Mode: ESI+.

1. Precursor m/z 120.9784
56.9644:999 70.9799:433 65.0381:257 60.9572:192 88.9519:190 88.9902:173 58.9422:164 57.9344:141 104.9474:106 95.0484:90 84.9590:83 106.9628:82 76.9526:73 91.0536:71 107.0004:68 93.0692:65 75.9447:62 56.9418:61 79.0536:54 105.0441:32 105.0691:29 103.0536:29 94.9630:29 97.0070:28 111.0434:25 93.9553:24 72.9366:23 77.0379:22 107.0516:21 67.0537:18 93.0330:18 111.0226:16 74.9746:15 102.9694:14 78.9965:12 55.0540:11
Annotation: Reads as inorganic or metal-containing ion. This scan alone may not settle the call. Confidence 0.78. It comes off at 681 s.

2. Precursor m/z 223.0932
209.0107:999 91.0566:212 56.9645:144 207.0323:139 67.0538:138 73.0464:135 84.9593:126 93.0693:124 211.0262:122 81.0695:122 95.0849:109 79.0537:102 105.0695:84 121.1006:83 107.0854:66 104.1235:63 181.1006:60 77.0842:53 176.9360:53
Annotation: Ion C10H16NaO4+, likely [M+Na]+ of C10H16O4; structure open. Some main peaks are unassigned, so the spectrum may be mixed. It comes off at 681 s.

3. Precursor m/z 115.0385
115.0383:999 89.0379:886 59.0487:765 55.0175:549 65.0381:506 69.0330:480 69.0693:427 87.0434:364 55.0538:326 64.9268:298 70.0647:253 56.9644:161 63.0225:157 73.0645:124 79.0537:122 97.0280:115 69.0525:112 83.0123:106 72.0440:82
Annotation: Losses from the precursor: H2O to 97.0280, CO to 87.0434, CH2O2 to 69.0330, C2H4O2 to 55.0175. By mass alone: 97.0280 C5H5O2+, 87.0434 C4H7O2+, 83.0123 C4H3O2+, 69.0330 C4H5O+, 65.0381 C5H5+, 63.0225 C5H3+, 59.0487 C3H7O+, 55.0538 C4H7+, 55.0175 C3H3O+. It comes off at 681 s.

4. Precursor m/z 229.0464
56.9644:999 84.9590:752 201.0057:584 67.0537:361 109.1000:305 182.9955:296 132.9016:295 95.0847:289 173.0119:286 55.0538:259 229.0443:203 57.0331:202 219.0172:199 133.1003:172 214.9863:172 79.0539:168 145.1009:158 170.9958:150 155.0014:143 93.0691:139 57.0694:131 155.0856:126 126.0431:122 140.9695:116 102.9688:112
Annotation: Ion formula C11H10NaO4+; adduct and structure open. Another ion of the same compound would help confirm this. Some main peaks are unassigned, so the spectrum may be mixed. It comes off at 683 s.

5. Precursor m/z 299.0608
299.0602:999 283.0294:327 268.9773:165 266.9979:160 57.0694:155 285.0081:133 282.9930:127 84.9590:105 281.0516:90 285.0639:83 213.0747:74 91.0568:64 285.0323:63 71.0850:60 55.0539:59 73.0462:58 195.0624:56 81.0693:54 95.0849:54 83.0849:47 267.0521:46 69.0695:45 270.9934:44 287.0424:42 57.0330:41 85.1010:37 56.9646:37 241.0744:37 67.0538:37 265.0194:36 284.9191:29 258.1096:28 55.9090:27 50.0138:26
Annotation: By mass alone: 95.0849 C7H11+, 85.1010 C6H13+, 83.0849 C6H11+, 81.0693 C6H9+, 71.0850 C5H11+, 69.0695 C5H9+, 67.0538 C5H7+, 57.0694 C4H9+, 57.0330 C3H5O+, 55.0539 C4H7+. It comes off at 681 s.

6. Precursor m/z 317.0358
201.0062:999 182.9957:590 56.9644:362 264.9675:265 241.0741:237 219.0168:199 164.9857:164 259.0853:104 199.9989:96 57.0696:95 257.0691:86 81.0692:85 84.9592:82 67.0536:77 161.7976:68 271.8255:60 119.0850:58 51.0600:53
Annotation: Likely calcium adduct ion: CaC11H17O6S+. Confidence 0.57. It comes off at 682 s.

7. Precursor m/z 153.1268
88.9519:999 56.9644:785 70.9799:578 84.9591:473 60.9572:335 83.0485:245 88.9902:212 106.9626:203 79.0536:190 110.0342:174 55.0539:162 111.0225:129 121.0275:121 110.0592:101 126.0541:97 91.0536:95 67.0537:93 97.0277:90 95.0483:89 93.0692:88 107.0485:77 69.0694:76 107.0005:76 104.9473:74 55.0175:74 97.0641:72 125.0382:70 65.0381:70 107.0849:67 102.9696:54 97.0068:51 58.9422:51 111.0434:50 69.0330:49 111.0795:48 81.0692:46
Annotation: Ion C10H17O+, likely [M+H]+ of C10H16O; structure open. Some main peaks are unassigned, so the spectrum may be mixed. It comes off at 682 s.

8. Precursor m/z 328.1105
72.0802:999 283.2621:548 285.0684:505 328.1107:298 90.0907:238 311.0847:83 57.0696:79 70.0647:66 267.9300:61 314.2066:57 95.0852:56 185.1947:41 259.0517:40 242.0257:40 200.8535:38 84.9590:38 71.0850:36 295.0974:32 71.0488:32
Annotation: Best ion formula, uncertain: C17H18N3O2S+. This scan alone may not settle the call. It comes off at 682 s.

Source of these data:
Source: Homo sapiens
Instrument: Orbitrap Fusion Lumos
Run details: extract: cold ethanol protein precipitation; material: plasma (NIST SRM 1950); method: C18 HSS T3, positive mode
Project: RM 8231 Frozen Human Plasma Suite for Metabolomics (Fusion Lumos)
